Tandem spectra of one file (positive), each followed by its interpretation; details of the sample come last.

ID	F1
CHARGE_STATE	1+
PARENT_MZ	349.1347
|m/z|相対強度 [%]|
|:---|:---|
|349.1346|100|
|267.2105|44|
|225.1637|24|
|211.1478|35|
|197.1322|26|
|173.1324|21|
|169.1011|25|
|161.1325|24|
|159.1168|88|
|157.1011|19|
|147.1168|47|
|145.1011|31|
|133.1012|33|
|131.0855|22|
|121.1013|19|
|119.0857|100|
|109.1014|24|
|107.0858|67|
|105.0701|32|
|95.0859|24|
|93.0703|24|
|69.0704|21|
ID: By mass alone: 159.1168 C12H15+, 157.1011 C12H13+, 147.1168 C11H15+, 133.1012 C10H13+, 131.0855 C10H11+, 121.1013 C9H13+, 119.0857 C9H11+, 109.1014 C8H13+, 107.0858 C8H11+, 105.0701 C8H9+, 95.0859 C7H11+, 93.0703 C7H9+, 69.0704 C5H9+. Candidate ion formulas, none certain: C22H22O2P+ (score 0.44, explains 76%). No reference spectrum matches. RT 11.7 min.

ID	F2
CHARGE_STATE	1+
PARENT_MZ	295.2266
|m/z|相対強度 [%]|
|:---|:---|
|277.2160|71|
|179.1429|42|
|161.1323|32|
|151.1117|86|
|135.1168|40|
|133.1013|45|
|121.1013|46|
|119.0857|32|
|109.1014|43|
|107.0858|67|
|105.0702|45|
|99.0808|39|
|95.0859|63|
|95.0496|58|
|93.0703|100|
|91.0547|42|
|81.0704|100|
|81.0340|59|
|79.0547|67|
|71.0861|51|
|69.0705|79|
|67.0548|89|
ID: Tentatively the lipid FA 18:3;O (C18H30O3, [M+H]+). Confidence 0.55. RT 11.8 min.
Fragment ions: 277.2160 C18H29O2+ loss of H2O; 179.1429 C12H19O+; 161.1323 C12H17+; 151.1117 C10H15O+; 135.1168 C10H15+; 133.1013 C10H13+; 121.1013 C9H13+; 119.0857 C9H11+; 109.1014 C8H13+; 107.0858 C8H11+; 105.0702 C8H9+; 99.0808 C6H11O+; 95.0859 C7H11+; 95.0496 C6H7O+; 93.0703 C7H9+; 91.0547 C7H7+; 81.0704 C6H9+; 81.0340 C5H5O+; 79.0547 C6H7+; 71.0861 C5H11+; 69.0705 C5H9+; 67.0548 C5H7+

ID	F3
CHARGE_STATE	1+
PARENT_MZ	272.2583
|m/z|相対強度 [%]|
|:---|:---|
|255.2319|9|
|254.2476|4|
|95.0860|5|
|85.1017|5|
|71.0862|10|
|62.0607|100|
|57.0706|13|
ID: [M+H]+ of C16H33NO2; a weak lead is Myristoyl Ethanolamide, CCCCCCCCCCCCCC(=O)NCCO or something close to it. Class: Organonitrogen compounds. Confidence 0.68. RT 11.7 min.
Fragment ions: 255.2319 C16H31O2+ loss of NH3; 254.2476 C16H32NO+ loss of H2O; 95.0860 C7H11+; 85.1017 C6H13+; 71.0862 C5H11+; 62.0607 C2H8NO+; 57.0706 C4H9+
Ranked candidates for C16H33NO2 [M+H]+: Myristoyl Ethanolamide, CCCCCCCCCCCCCC(=O)NCCO 45%; other 55%

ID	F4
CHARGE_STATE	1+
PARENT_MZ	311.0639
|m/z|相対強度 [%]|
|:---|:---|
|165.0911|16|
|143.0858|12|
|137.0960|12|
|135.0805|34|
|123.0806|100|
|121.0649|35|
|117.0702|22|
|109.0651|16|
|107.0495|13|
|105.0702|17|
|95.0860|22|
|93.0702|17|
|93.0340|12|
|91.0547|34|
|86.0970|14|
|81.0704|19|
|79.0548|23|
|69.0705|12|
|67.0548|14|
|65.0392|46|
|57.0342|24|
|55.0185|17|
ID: By mass alone: 121.0649 C8H9O+, 117.0702 C9H9+, 109.0651 C7H9O+, 107.0495 C7H7O+, 105.0702 C8H9+, 95.0860 C7H11+, 93.0702 C7H9+, 93.0340 C6H5O+, 91.0547 C7H7+, 86.0970 C5H12N+, 81.0704 C6H9+, 79.0548 C6H7+, 69.0705 C5H9+, 67.0548 C5H7+, 65.0392 C5H5+. Possible markers: 91.0547 (benzyl or tropylium). Candidate ion formulas, none certain: C9H16N2O8P+ (score 0.11, explains 87%). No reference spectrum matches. RT 11.7 min.

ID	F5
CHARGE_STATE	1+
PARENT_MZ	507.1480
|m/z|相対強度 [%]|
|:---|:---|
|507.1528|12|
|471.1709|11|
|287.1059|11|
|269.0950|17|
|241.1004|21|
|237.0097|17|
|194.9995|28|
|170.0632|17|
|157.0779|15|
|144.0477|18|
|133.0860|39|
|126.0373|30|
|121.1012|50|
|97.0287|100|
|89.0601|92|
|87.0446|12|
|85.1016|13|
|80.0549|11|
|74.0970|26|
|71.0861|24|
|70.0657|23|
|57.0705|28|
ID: By mass alone: 133.0860 C6H13O3+, 121.1012 C9H13+, 97.0287 C5H5O2+, 89.0601 C4H9O2+, 87.0446 C4H7O2+, 85.1016 C6H13+, 74.0970 C4H12N+, 71.0861 C5H11+, 70.0657 C4H8N+, 57.0705 C4H9+. Possible markers: 133.0860 (polyethylene glycol unit), 89.0601 (polyethylene glycol unit), 70.0657 (proline immonium). No confident formula. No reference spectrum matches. RT 11.8 min.

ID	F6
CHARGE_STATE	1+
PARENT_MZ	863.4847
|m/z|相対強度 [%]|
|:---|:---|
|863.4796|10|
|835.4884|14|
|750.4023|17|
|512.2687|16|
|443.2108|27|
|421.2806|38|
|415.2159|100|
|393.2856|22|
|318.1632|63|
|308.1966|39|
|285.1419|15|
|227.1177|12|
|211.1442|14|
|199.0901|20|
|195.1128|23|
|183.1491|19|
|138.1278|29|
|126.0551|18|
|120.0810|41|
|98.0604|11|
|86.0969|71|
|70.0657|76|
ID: By mass alone: 138.1278 C9H16N+, 126.0551 C6H8NO2+, 120.0810 C8H10N+, 98.0604 C5H8NO+, 86.0969 C5H12N+, 70.0657 C4H8N+. Possible markers: 120.0810 (phenylalanine immonium), 86.0969 (leucine or isoleucine immonium), 70.0657 (proline immonium). No confident formula. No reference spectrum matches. RT 11.6 min.

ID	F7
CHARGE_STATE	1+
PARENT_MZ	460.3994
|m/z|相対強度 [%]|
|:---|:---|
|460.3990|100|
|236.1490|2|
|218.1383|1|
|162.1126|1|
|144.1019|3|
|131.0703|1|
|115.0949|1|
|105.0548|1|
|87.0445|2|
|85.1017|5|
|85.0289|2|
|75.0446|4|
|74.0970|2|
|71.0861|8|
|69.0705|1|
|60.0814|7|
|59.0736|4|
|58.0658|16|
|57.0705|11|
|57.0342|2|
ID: Tentatively the lipid LDGTS O-16:0 (C26H54NO5, [M]+). Confidence 0.61. RT 11.7 min.
Fragment ions: 460.3990 C26H54NO5+ (precursor); 236.1490 C10H22NO5+; 218.1383 C10H20NO4+; 162.1126 C7H16NO3+; 144.1019 C7H14NO2+; 131.0703 C6H11O3+; 105.0548 C4H9O3+; 87.0445 C4H7O2+; 85.1017 C6H13+; 85.0289 C4H5O2+; 75.0446 C3H7O2+; 74.0970 C4H12N+; 71.0861 C5H11+; 69.0705 C5H9+; 60.0814 C3H10N+; 58.0658 C3H8N+; 57.0705 C4H9+; 57.0342 C3H5O+

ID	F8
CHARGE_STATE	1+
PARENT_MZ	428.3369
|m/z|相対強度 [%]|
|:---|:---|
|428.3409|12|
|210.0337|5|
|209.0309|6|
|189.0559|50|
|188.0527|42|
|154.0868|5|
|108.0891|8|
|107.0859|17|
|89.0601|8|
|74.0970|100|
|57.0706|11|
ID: Best ion formula, uncertain: C24H46NO5+. The call may need more than this one scan. Confidence 0.53. RT 11.8 min.
Fragment ions: 428.3409 C24H46NO5+ (precursor); 154.0868 C8H12NO2+; 107.0859 C8H11+; 57.0706 C4H9+

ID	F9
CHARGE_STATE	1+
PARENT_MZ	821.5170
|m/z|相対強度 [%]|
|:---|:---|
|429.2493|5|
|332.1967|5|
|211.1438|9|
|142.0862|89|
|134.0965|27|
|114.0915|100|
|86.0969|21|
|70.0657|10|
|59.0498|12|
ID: By mass alone: 142.0862 C7H12NO2+, 134.0965 C9H12N+, 114.0915 C6H12NO+, 86.0969 C5H12N+, 70.0657 C4H8N+. Possible markers: 86.0969 (leucine or isoleucine immonium). No confident formula. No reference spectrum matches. RT 11.7 min.

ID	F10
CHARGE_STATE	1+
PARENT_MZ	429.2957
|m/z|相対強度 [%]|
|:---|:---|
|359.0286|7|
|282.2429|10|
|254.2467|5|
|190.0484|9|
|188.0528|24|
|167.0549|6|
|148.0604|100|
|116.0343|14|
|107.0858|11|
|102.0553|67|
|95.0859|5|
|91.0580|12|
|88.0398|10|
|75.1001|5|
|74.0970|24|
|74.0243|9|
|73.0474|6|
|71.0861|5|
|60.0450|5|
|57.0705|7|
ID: Ion C22H41N2O6+, likely [M+H]+ of C22H40N2O6; structure open. Confidence 0.89. RT 11.8 min.
Fragment ions: 282.2429 C17H32NO2+; 167.0549 C5H11O6+; 148.0604 C5H10NO4+; 116.0343 C4H6NO3+; 107.0858 C8H11+; 102.0553 C4H8NO2+; 95.0859 C7H11+; 88.0398 C3H6NO2+; 74.0970 C4H12N+; 74.0243 C2H4NO2+; 71.0861 C5H11+; 60.0450 C2H6NO+; 57.0705 C4H9+

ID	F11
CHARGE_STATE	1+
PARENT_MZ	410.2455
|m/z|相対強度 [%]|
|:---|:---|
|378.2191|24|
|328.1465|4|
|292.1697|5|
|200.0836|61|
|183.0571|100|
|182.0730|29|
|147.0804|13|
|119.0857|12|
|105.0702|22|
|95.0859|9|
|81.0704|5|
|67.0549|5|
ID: [M+H]+ of C23H36ClNO3; a weak lead is Malyngamide Y, CCCCCC(CC=CCCC(=O)NCC(=CCl)C1=CCCC(C)C1=O)OC or something close to it. Confidence 0.56. RT 11.8 min.
Fragment ions: 200.0836 C10H15ClNO+; 183.0571 C10H12ClO+; 182.0730 C10H13ClN+; 147.0804 C10H11O+; 119.0857 C9H11+; 105.0702 C8H9+; 95.0859 C7H11+; 81.0704 C6H9+; 67.0549 C5H7+
Ranked candidates for C23H36ClNO3 [M+H]+: Malyngamide Y, CCCCCC(CC=CCCC(=O)NCC(=CCl)C1=CCCC(C)C1=O)OC 56%; other 44%

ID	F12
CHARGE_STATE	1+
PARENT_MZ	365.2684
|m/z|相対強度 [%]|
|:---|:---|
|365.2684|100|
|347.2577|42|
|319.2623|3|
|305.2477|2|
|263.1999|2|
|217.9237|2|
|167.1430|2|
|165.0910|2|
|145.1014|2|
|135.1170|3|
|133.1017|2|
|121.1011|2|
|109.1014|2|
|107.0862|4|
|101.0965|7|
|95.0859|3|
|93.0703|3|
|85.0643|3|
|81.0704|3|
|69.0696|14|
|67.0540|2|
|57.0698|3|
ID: Ion C22H37O4+, likely [M+H]+ of C22H36O4; structure open. RT 11.8 min.

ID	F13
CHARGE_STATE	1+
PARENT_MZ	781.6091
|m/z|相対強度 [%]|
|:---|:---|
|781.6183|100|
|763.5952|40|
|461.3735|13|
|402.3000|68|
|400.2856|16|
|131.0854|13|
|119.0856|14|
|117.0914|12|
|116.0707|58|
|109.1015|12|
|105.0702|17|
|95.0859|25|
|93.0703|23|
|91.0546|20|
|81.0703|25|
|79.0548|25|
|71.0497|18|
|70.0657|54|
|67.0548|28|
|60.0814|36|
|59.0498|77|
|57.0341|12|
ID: By mass alone: 131.0854 C10H11+, 119.0856 C9H11+, 117.0914 C6H13O2+, 116.0707 C5H10NO2+, 109.1015 C8H13+, 105.0702 C8H9+, 95.0859 C7H11+, 93.0703 C7H9+, 91.0546 C7H7+, 81.0703 C6H9+, 79.0548 C6H7+, 71.0497 C4H7O+, 70.0657 C4H8N+, 67.0548 C5H7+. Possible markers: 91.0546 (benzyl or tropylium), 70.0657 (proline immonium). No confident formula. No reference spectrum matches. RT 11.8 min.

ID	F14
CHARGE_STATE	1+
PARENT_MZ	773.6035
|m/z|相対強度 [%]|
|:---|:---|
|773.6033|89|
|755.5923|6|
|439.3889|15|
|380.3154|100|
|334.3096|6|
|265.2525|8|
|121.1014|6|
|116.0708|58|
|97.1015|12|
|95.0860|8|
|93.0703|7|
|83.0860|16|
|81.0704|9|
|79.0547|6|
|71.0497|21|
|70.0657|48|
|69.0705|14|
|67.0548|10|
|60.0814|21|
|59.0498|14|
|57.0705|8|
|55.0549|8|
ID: By mass alone: 121.1014 C9H13+, 116.0708 C5H10NO2+, 97.1015 C7H13+, 95.0860 C7H11+, 93.0703 C7H9+, 83.0860 C6H11+, 81.0704 C6H9+, 79.0547 C6H7+, 71.0497 C4H7O+, 70.0657 C4H8N+, 69.0705 C5H9+, 67.0548 C5H7+. Possible markers: 70.0657 (proline immonium). No confident formula. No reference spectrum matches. RT 11.8 min.

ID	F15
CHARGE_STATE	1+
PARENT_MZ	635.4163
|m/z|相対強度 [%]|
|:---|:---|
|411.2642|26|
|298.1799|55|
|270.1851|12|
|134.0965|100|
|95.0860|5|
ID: By mass alone: 134.0965 C9H12N+. Candidate ion formulas, none certain: C37H55N4O5+ (score 0.12, explains 96%). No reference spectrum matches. RT 11.8 min.

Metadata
Organism or sample type: Rivularia sp.
MS platform: Q Exactive HF
Study design: Method validation of native metabolomics, where chymotrypsin is infused post-column to detect protein-small molecule binding. Runs include a cyanobacterial crude extract, blanks, QC and standards or purified compounds tested for binding.
Sample metadata: material: cyanobacterial biofilm crude extract
Study: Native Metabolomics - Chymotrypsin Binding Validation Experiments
Keywords: Native Metabolomics, Protease Binder, Protein-Metabolite Interaction
